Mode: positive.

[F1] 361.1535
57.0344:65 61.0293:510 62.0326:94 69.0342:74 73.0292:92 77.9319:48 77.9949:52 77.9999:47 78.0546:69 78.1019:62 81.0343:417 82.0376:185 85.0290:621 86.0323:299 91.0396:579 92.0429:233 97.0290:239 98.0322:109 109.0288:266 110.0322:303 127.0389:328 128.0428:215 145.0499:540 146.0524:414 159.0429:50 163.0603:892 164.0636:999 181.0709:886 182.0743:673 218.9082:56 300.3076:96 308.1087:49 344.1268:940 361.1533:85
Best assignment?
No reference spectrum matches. Formula: undetermined. Losses from the precursor: NH3 to 344.1268. Low-mass fragments fit 109.0288 C6H5O2+, 97.0290 C5H5O2+, 91.0396 C3H7O3+, 85.0290 C4H5O2+, 81.0343 C5H5O+, 78.0546 C2H8NO2+, 73.0292 C3H5O2+, 69.0342 C4H5O+, 61.0293 C2H5O2+, 57.0344 C3H5O+. Eluted at 837 s.

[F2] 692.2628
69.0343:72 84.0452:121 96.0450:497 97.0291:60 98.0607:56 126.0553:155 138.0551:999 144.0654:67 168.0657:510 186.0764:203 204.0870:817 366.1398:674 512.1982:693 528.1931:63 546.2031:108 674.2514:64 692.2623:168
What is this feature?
Tentatively alpha-Galp-(1->4)-[alpha-Fucp-(1->2)]-Galp-(1->4)-GlcpNAc, CC(=O)NC1C(O)OC(CO)C(OC2OC(CO)C(OC3OC(CO)C(O)C(O)C3O)C(O)C2OC2OC(C)C(O)C(O)C2O)C1O or a related isomer (C26H45NO20, [M+H]+). Class: Organooxygen compounds. Eluted at 862 s.
Peak assignments: m/z 69.0343 C4H5O+; m/z 84.0452 C4H6NO+; m/z 96.0450 C5H6NO+; m/z 97.0291 C5H5O2+; m/z 98.0607 C5H8NO+; m/z 126.0553 C6H8NO2+; m/z 138.0551 C7H8NO2+; m/z 144.0654 C6H10NO3+; m/z 168.0657 C8H10NO3+; m/z 186.0764 C8H12NO4+; m/z 204.0870 C8H14NO5+; m/z 366.1398 C14H24NO10+; m/z 512.1982 C20H34NO14+; m/z 528.1931 C20H34NO15+; m/z 546.2031 C20H36NO16+; m/z 674.2514 C26H44NO19+ (loss of H2O); m/z 692.2623 C26H46NO20+ precursor

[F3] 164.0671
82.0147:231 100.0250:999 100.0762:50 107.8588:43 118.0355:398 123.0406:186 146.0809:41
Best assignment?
Reads as magnesium adduct ion (MgC6H10N3O+). Eluted at 866 s.

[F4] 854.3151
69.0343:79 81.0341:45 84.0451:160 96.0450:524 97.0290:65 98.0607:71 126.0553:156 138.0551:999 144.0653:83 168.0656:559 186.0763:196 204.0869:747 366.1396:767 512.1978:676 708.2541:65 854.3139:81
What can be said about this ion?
Likely formula C32H55NO25 ([M+H]+, ion C32H56NO25+). Class: Organooxygen compounds. Eluted at 874 s.
Possible structures for C32H55NO25 [M+H]+ (probability): CC(=O)NC1C(OC2C(O)C(CO)OC(OC3C(CO)OC(O)C(O)C3O)C2O)OC(CO)C(OC2OC(C)C(O)C(O)C2O)C1OC1OC(CO)C(O)C(O)C1O: 0.05; Glycan LNFP III, CC(=O)NC1C(OC2C(O)C(CO)OC(OC3C(CO)OC(O)C(O)C3O)C2O)OC(CO)C(OC2OC(CO)C(O)C(O)C2O)C1OC1OC(C)C(O)C(O)C1O: 0.05; CC(=O)NC1C(OC2C(CO)OC(OC3C(CO)OC(O)C(O)C3O)C(O)C2O)OC(CO)C(OC2OC(CO)C(O)C(O)C2O)C1OC1OC(C)C(O)C(O)C1O: 0.04; Lacto-N-fucopentaose-2, CC(=O)NC1C(OC2C(O)C(CO)OC(OC(C(O)CO)C(O)C(O)C=O)C2O)OC(CO)C(OC2OC(C)C(O)C(O)C2O)C1OC1OC(CO)C(O)C(O)C1O: 0.04; none of these: 0.82
Peak assignments: m/z 69.0343 C4H5O+; m/z 81.0341 C5H5O+; m/z 84.0451 C4H6NO+; m/z 96.0450 C5H6NO+; m/z 97.0290 C5H5O2+; m/z 98.0607 C5H8NO+; m/z 126.0553 C6H8NO2+; m/z 138.0551 C7H8NO2+; m/z 144.0653 C6H10NO3+; m/z 168.0656 C8H10NO3+; m/z 186.0763 C8H12NO4+; m/z 204.0869 C8H14NO5+; m/z 366.1396 C14H24NO10+; m/z 512.1978 C20H34NO14+; m/z 854.3139 C32H56NO25+ precursor

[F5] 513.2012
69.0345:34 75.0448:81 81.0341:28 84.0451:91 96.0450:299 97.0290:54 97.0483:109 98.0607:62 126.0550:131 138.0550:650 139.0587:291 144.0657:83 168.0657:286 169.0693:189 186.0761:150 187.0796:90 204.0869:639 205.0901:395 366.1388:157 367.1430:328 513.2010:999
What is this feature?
Tentatively globo-H, CC(=O)NC1C(O)OC(CO)C(O)C1OC1OC(CO)C(O)C(O)C1OC1OC(C)C(O)C(O)C1O or a related isomer (C20H35NO15, [M+H-H2O]+). Class: Organooxygen compounds. What was isolated is the M+1 isotope of that ion. Eluted at 875 s.

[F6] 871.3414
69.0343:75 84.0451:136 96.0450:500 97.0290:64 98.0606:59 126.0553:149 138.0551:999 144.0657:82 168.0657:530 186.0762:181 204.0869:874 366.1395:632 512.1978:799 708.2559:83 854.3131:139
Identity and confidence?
Ion formula probably C32H59N2O25+. Eluted at 876 s.
Possible structures for C32H55NO25 [M+NH4]+ (probability): Lacto-N-fucopentaose-2, CC(=O)NC1C(OC2C(O)C(CO)OC(OC(C(O)CO)C(O)C(O)C=O)C2O)OC(CO)C(OC2OC(C)C(O)C(O)C2O)C1OC1OC(CO)C(O)C(O)C1O: 0.06; CC(=O)NC1C(OC2C(O)C(CO)OC(OC(C(O)CO)C(O)C(O)C=O)C2O)OC(CO)C(OC2OC(CO)C(O)C(O)C2OC2OC(C)C(O)C(O)C2O)C1O: 0.05; CC(=O)NC1C(OC2C(CO)OC(OC3C(CO)OC(O)C(O)C3O)C(O)C2O)OC(CO)C(OC2OC(CO)C(O)C(O)C2O)C1OC1OC(C)C(O)C(O)C1O: 0.04; CC(=O)NC1C(OC2C(O)C(CO)OC(OC3C(CO)OC(O)C(O)C3O)C2O)OC(CO)C(OC2OC(CO)C(O)C(O)C2OC2OC(C)C(O)C(O)C2O)C1O: 0.04; none of these: 0.81
Peak assignments: m/z 69.0343 C4H5O+; m/z 84.0451 C4H6NO+; m/z 96.0450 C5H6NO+; m/z 97.0290 C5H5O2+; m/z 98.0606 C5H8NO+; m/z 126.0553 C6H8NO2+; m/z 138.0551 C7H8NO2+; m/z 144.0657 C6H10NO3+; m/z 168.0657 C8H10NO3+; m/z 186.0762 C8H12NO4+; m/z 204.0869 C8H14NO5+; m/z 366.1395 C14H24NO10+; m/z 512.1978 C20H34NO14+; m/z 708.2559 C26H46NO21+; m/z 854.3131 C32H56NO25+ (loss of NH3)

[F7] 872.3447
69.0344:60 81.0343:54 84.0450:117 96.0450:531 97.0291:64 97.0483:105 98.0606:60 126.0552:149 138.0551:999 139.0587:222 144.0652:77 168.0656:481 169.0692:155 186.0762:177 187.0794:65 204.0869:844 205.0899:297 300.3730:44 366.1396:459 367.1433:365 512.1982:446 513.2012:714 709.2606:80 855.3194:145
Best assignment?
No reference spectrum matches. Formula: undetermined. Losses from the precursor: NH3 to 855.3194. Low-mass fragments fit 144.0652 C6H10NO3+, 98.0606 C5H8NO+, 97.0291 C5H5O2+, 96.0450 C5H6NO+, 84.0450 C4H6NO+, 81.0343 C5H5O+, 69.0344 C4H5O+. Eluted at 877 s.

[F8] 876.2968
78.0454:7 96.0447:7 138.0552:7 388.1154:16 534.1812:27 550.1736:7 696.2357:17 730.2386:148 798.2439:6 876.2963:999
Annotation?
Likely formula C32H55NO25 ([M+Na]+, ion C32H55NNaO25+). Class: Organooxygen compounds. Eluted at 879 s.
Possible structures for C32H55NO25 [M+Na]+ (probability): Glycan LNFP III, CC(=O)NC1C(OC2C(O)C(CO)OC(OC3C(CO)OC(O)C(O)C3O)C2O)OC(CO)C(OC2OC(CO)C(O)C(O)C2O)C1OC1OC(C)C(O)C(O)C1O: 0.17; Glycan LNFP I, CC(=O)NC1C(OC2C(O)C(CO)OC(OC3C(CO)OC(O)C(O)C3O)C2O)OC(CO)C(O)C1OC1OC(CO)C(O)C(O)C1OC1OC(C)C(O)C(O)C1O: 0.17; CC(=O)NC1C(OC2C(O)C(CO)OC(OC3C(CO)OC(OC4OC(C)C(O)C(O)C4O)C(O)C3O)C2O)OC(CO)C(O)C1OC1OC(CO)C(O)C(O)C1O: 0.11; CC(=O)NC1C(OC2C(O)C(CO)OC(OC3C(CO)OC(O)C(O)C3O)C2O)OC(CO)C(OC2OC(C)C(O)C(O)C2O)C1OC1OC(CO)C(O)C(O)C1O: 0.07; CC(=O)NC1C(OC2C(CO)OC(OC3C(CO)OC(O)C(O)C3O)C(O)C2O)OC(CO)C(OC2OC(CO)C(O)C(O)C2O)C1OC1OC(C)C(O)C(O)C1O: 0.07; none of these: 0.41
Peak assignments: m/z 96.0447 C5H6NO+; m/z 138.0552 C7H8NO2+; m/z 550.1736 C20H33NNaO15+; m/z 696.2357 C26H43NNaO19+; m/z 730.2386 C26H45NNaO21+; m/z 876.2963 C32H55NNaO25+ precursor

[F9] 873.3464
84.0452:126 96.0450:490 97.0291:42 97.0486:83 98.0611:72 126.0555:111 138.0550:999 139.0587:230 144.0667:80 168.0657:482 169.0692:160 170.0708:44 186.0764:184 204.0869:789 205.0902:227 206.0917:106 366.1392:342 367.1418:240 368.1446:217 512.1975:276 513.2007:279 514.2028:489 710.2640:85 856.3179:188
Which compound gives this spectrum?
Likely formula C34H56N4O22 ([M+H]+, ion C34H57N4O22+). Class: Organooxygen compounds. Eluted at 881 s.
Peak assignments: m/z 84.0452 C4H6NO+; m/z 96.0450 C5H6NO+; m/z 97.0291 C5H5O2+; m/z 98.0611 C5H8NO+; m/z 126.0555 C6H8NO2+; m/z 138.0550 C7H8NO2+; m/z 144.0667 C6H10NO3+; m/z 168.0657 C8H10NO3+; m/z 186.0764 C8H12NO4+; m/z 204.0869 C8H14NO5+; m/z 366.1392 C14H24NO10+; m/z 367.1418 C19H19N4O4+; m/z 512.1975 C20H34NO14+; m/z 513.2007 C17H37O17+; m/z 514.2028 C22H32N3O11+; m/z 856.3179 C34H54N3O22+ (loss of NH3)

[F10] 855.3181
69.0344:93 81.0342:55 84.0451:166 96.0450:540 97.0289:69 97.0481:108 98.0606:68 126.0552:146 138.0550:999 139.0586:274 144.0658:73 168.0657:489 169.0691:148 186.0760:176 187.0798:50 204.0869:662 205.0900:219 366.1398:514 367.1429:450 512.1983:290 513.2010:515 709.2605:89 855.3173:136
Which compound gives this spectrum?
Tentatively CC(=O)NC1C(OC2C(O)C(CO)OC(OC3C(CO)OC(OC4OC(C)C(O)C(O)C4O)C(O)C3O)C2O)OC(CO)C(O)C1OC1OC(CO)C(O)C(O)C1O or a related isomer (C32H55NO25, [M+H]+). Class: Organooxygen compounds. What was isolated is the M+1 isotope of that ion. Eluted at 883 s.

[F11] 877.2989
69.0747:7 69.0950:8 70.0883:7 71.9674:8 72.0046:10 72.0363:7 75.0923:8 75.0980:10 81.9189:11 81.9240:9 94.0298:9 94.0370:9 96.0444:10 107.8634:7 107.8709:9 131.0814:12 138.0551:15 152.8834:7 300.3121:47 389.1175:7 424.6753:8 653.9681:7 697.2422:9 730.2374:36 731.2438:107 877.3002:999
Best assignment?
Tentatively CC(=O)NC1C(OC2C(CO)OC(O)C(O)C2O)OC(CO)C(O)C1OC1OC(CO)C(OC2OC(C)C(O)C(O)C2O)C(OC2OC(CO)C(O)C(O)C2O)C1O or a related isomer (C32H55NO25, [M+Na]+). Class: Organooxygen compounds. What was isolated is the M+1 isotope of that ion. Eluted at 883 s.

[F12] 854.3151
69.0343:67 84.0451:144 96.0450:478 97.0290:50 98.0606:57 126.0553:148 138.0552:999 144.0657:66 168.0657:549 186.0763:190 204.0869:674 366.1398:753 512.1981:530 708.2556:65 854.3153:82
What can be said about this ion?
Likely formula C32H55NO25 ([M+H]+, ion C32H56NO25+). Class: Organooxygen compounds. Eluted at 900 s.
Possible structures for C32H55NO25 [M+H]+ (probability): CC(=O)NC1C(OC2C(O)C(CO)OC(OC3C(CO)OC(O)C(O)C3O)C2O)OC(CO)C(OC2OC(C)C(O)C(O)C2O)C1OC1OC(CO)C(O)C(O)C1O: 0.05; Glycan LNFP III, CC(=O)NC1C(OC2C(O)C(CO)OC(OC3C(CO)OC(O)C(O)C3O)C2O)OC(CO)C(OC2OC(CO)C(O)C(O)C2O)C1OC1OC(C)C(O)C(O)C1O: 0.05; CC(=O)NC1C(OC2C(CO)OC(OC3C(CO)OC(O)C(O)C3O)C(O)C2O)OC(CO)C(OC2OC(CO)C(O)C(O)C2O)C1OC1OC(C)C(O)C(O)C1O: 0.04; Lacto-N-fucopentaose-2, CC(=O)NC1C(OC2C(O)C(CO)OC(OC(C(O)CO)C(O)C(O)C=O)C2O)OC(CO)C(OC2OC(C)C(O)C(O)C2O)C1OC1OC(CO)C(O)C(O)C1O: 0.04; none of these: 0.82
Peak assignments: m/z 69.0343 C4H5O+; m/z 84.0451 C4H6NO+; m/z 96.0450 C5H6NO+; m/z 97.0290 C5H5O2+; m/z 98.0606 C5H8NO+; m/z 126.0553 C6H8NO2+; m/z 138.0552 C7H8NO2+; m/z 144.0657 C6H10NO3+; m/z 168.0657 C8H10NO3+; m/z 186.0763 C8H12NO4+; m/z 204.0869 C8H14NO5+; m/z 366.1398 C14H24NO10+; m/z 512.1981 C20H34NO14+; m/z 708.2556 C26H46NO21+; m/z 854.3153 C32H56NO25+ precursor

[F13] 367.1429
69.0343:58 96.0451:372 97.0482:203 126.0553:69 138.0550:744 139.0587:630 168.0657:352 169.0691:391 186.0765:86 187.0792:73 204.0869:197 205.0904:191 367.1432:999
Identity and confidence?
Tentatively Gal.beta.1-4GlcNAc, CC(=O)NC1C(O)OC(CO)C(OC2OC(CO)C(O)C(O)C2O)C1O or a related isomer (C14H25NO11, [M+H-H2O]+). Class: Organooxygen compounds. What was isolated is the M+1 isotope of that ion. Eluted at 902 s.

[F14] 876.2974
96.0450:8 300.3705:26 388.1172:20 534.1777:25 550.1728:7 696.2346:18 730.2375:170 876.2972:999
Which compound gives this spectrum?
Likely formula C32H55NO25 ([M+Na]+, ion C32H55NNaO25+). Class: Organooxygen compounds. Eluted at 905 s.
Possible structures for C32H55NO25 [M+Na]+ (probability): Glycan LNFP III, CC(=O)NC1C(OC2C(O)C(CO)OC(OC3C(CO)OC(O)C(O)C3O)C2O)OC(CO)C(OC2OC(CO)C(O)C(O)C2O)C1OC1OC(C)C(O)C(O)C1O: 0.17; Glycan LNFP I, CC(=O)NC1C(OC2C(O)C(CO)OC(OC3C(CO)OC(O)C(O)C3O)C2O)OC(CO)C(O)C1OC1OC(CO)C(O)C(O)C1OC1OC(C)C(O)C(O)C1O: 0.17; CC(=O)NC1C(OC2C(O)C(CO)OC(OC3C(CO)OC(OC4OC(C)C(O)C(O)C4O)C(O)C3O)C2O)OC(CO)C(O)C1OC1OC(CO)C(O)C(O)C1O: 0.11; CC(=O)NC1C(OC2C(O)C(CO)OC(OC3C(CO)OC(O)C(O)C3O)C2O)OC(CO)C(OC2OC(C)C(O)C(O)C2O)C1OC1OC(CO)C(O)C(O)C1O: 0.07; CC(=O)NC1C(OC2C(CO)OC(OC3C(CO)OC(O)C(O)C3O)C(O)C2O)OC(CO)C(OC2OC(CO)C(O)C(O)C2O)C1OC1OC(C)C(O)C(O)C1O: 0.07; none of these: 0.41
Peak assignments: m/z 96.0450 C5H6NO+; m/z 696.2346 C26H43NNaO19+; m/z 730.2375 C26H45NNaO21+; m/z 876.2972 C32H55NNaO25+ precursor

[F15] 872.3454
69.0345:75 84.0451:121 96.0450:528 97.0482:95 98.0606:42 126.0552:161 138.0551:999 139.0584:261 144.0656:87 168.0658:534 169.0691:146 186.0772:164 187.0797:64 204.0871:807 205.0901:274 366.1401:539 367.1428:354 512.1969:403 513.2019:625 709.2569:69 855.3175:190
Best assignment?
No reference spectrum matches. Formula: undetermined. Losses from the precursor: NH3 to 855.3175. Low-mass fragments fit 144.0656 C6H10NO3+, 96.0450 C5H6NO+, 84.0451 C4H6NO+, 69.0345 C4H5O+. Eluted at 910 s.

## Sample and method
Sample origin: Homo sapiens
Instrument: Thermo Q Exactive HF hybrid Orbitrap
Preparation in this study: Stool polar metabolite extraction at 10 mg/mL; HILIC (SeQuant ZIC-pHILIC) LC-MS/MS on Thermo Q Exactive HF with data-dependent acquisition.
Run details: clinical group: peanut allergic; time: infancy; material: feces; allergic infant: Allergic infant; chromatography: HILIC; SeQuant ZIC-pHILIC (150 x 2.1 mm,5um)
Study: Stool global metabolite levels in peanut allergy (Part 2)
